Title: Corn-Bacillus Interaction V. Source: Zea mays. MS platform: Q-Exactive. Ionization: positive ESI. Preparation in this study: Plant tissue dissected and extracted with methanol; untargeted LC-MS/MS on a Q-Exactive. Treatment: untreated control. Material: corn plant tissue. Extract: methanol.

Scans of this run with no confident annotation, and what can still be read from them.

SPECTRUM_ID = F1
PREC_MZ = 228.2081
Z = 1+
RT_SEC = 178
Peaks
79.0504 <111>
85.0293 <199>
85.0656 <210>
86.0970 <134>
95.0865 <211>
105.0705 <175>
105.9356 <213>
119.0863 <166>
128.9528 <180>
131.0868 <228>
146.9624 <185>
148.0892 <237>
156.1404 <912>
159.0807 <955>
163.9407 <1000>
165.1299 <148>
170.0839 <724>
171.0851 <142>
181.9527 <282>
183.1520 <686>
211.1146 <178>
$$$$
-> Best ion formula, uncertain: C12H26N3O+. A better scan would help confirm this.

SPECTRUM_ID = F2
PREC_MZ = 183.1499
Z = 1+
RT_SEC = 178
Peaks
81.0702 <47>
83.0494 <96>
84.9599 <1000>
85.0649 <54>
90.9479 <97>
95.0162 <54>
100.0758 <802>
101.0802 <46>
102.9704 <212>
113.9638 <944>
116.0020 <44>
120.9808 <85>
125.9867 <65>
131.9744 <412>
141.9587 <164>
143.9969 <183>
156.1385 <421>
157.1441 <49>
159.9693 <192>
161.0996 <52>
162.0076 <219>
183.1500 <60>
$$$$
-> Mass differences fit HCN to 156.1385. Composition C10H19N2O+; not identified further. A better scan would help confirm this. Much of the strong signal is not assigned to this ion.

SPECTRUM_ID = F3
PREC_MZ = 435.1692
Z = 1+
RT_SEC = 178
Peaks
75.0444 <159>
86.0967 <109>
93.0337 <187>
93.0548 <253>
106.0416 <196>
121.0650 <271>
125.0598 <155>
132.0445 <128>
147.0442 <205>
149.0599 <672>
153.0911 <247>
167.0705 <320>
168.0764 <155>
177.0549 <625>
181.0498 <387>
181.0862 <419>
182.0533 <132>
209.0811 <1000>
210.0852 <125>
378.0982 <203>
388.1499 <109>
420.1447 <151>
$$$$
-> Small ions: 93.0548 C3H9O3+, 86.0967 C5H12N+, 75.0444 C3H7O2+.
